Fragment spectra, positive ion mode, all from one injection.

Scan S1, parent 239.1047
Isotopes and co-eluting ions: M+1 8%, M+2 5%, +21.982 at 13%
strong (>30%): 239.105 [precursor]
medium (5-30%): 112.097 131.116 [C6H15N2O+ (piece *N1CCN(CCO)CC1)] 152.036 [C4H10NO3S+ (loss of C4H9NO)]
weak (<5%): 138.962 154.051 [C4H12NO3S+ (loss of C4H7NO)] 164.038 179.018 192.055 195.079
ID: [M+H]+ of C8H18N2O4S, probably 4-(2-Hydroxyethyl)-1-piperazineethanesulfonic acid, O=S(=O)(O)CCN1CCN(CCO)CC1. Class: Diazinanes. A better scan would help confirm this. Observed at 2.9 min. Collision energy 17.
Structure candidates for C8H18N2O4S [M+H]+, most likely first: 4-(2-Hydroxyethyl)-1-piperazineethanesulfonic acid, O=S(=O)(O)CCN1CCN(CCO)CC1 75%; not listed 25%

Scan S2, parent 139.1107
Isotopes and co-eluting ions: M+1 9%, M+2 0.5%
strong (>30%): 139.111 [precursor]
medium (5-30%): 121.101 [C9H13+ (loss of H2O)]
weak (<5%): 105.071 109.064 [C7H9O+ (loss of C2H6)] 119.083 121.040 122.982
ID: The ion is C9H15O+. A better scan would help confirm this. Observed at 3.0 min. Collision energy 9.
Structure candidates for C9H14O [M+H]+, most likely first: Isophorone, CC1=CC(=O)CC(C)(C)C1 14%; not listed 86%

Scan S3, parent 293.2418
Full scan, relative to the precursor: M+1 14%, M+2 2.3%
strong (>30%): 160.132 [C8H18NO2+]
medium (5-30%): 142.121 [C8H16NO+] 161.136
ID: Tentatively Edetol, CC(O)CN(CCN(CC(C)O)CC(C)O)CC(C)O (C14H32N2O4, [M+H]+). The call may need more than this one scan. Observed at 3.0 min. Collision energy 21.
Structure candidates for C14H32N2O4 [M+H]+, most likely first: Edetol, CC(O)CN(CCN(CC(C)O)CC(C)O)CC(C)O 58%; not listed 42%

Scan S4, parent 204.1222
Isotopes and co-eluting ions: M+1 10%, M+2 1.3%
strong (>30%): 145.049 [C6H9O4+ (loss of C3H9N)] 146.058 204.122 [precursor]
medium (5-30%): 144.101 [C7H14NO2+ (loss of C2H4O2)] 188.068
weak (<5%): 118.069 132.081 142.066 144.081 146.951
ID: The ion is C9H18NO4+. Class: Carboxylic acids and derivatives. A better scan would help confirm this. Observed at 3.0 min. Collision energy 14.

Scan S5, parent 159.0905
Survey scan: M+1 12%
strong (>30%): 159.090 [precursor]
medium (5-30%): 130.064 [C9H8N+ (loss of CH3N)] 132.080 [C9H10N+ (loss of HCN)] 142.063 [C10H8N+ (loss of NH3)]
weak (<5%): 117.056 [C8H7N+•] 118.051 [C7H6N2+•] 131.051 131.069 133.084 143.066
ID: Ion C10H11N2+, likely [M+H]+ of C10H10N2; structure open. A better scan would help confirm this. Observed at 3.1 min. Collision energy 10.
Structure candidates for C10H10N2 [M+H]+, most likely first: 1,2,3,4-tetrahydropyrrolo[2,3-b]indole, c1ccc2c3c([nH]c2c1)NCC3 13%; not listed 87%

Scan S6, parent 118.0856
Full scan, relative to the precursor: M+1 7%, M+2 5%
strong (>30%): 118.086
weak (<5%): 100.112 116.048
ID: Ion formula probably C5H12NO2+. A better scan would help confirm this. Observed at 3.1 min. Collision energy 7.

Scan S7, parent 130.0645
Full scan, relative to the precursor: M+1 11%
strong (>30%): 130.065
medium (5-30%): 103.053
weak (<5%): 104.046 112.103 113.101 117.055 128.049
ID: The ion is C9H8N+. A better scan would help confirm this. Observed at 3.1 min. Collision energy 8.

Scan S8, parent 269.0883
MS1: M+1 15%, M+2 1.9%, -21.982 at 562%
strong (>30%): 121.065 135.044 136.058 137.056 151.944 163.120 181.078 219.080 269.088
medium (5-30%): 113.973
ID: The ion is C13H14N2NaO3+. Another ion of the same compound would help confirm this. Some main peaks are unassigned, so the spectrum may be mixed. Observed at 3.1 min. Collision energy 19.

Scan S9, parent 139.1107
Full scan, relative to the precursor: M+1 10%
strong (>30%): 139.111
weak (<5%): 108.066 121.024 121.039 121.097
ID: Ion formula probably C9H15O+. Observed at 3.2 min. Collision energy 9.

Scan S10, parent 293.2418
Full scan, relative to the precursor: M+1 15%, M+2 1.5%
strong (>30%): 160.132 [C8H18NO2+]
medium (5-30%): 102.091 [C5H12NO+] 142.121 [C8H16NO+]
ID: Tentatively Edetol, CC(O)CN(CCN(CC(C)O)CC(C)O)CC(C)O (C14H32N2O4, [M+H]+). Class: Organonitrogen compounds. Observed at 3.2 min. Collision energy 21.
Structure candidates for C14H32N2O4 [M+H]+, most likely first: Edetol, CC(O)CN(CCN(CC(C)O)CC(C)O)CC(C)O 53%; not listed 47%

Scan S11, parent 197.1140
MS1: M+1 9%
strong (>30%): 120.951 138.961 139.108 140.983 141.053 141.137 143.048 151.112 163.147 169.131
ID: Unassigned. Observed at 3.2 min. Collision energy 13.

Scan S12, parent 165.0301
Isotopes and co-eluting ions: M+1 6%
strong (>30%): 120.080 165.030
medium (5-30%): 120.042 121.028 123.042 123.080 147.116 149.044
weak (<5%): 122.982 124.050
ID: No confident match or formula. Observed at 3.2 min. Collision energy 11.

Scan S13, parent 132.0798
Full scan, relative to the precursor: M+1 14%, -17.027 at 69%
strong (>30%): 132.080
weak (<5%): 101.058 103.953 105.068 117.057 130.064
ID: The ion is C9H10N+. Observed at 3.3 min. Collision energy 8.1.

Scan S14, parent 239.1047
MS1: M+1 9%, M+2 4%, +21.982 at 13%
strong (>30%): 239.104 [precursor]
medium (5-30%): 131.117 [C6H15N2O+ (piece *N1CCN(CCO)CC1)] 152.038 221.094 [C8H17N2O3S+ (loss of H2O)]
weak (<5%): 112.100 128.093 132.118 157.132 [C8H17N2O+ (piece *CCN1CCN(CCO)CC1)] 191.048 192.056
ID: [M+H]+ of C8H18N2O4S, probably 4-(2-Hydroxyethyl)-1-piperazineethanesulfonic acid, O=S(=O)(O)CCN1CCN(CCO)CC1. Class: Diazinanes. A better scan would help confirm this. Observed at 3.3 min. Collision energy 17.
Structure candidates for C8H18N2O4S [M+H]+, most likely first: 4-(2-Hydroxyethyl)-1-piperazineethanesulfonic acid, O=S(=O)(O)CCN1CCN(CCO)CC1 79%; not listed 21%

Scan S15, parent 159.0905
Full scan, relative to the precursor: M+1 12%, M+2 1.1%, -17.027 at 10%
strong (>30%): 132.079 [C9H10N+ (loss of HCN)] 159.090 [precursor]
medium (5-30%): 102.091 117.058 130.064 [C9H8N+ (loss of CH3N)] 142.064 [C10H8N+ (loss of NH3)]
weak (<5%): 101.059 114.983 115.054 133.081
ID: Ion formula probably C10H11N2+. The call may need more than this one scan. Observed at 3.3 min. Collision energy 10.
Structure candidates for C10H10N2 [M+H]+, most likely first: 1,2,3,4-tetrahydropyrrolo[2,3-b]indole, c1ccc2c3c([nH]c2c1)NCC3 14%; not listed 86%

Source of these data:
Sample origin: Homo sapiens
Instrument: Agilent 6550 QTOF
Material: follicular fluid
Method: RPLC positive mode
Sample: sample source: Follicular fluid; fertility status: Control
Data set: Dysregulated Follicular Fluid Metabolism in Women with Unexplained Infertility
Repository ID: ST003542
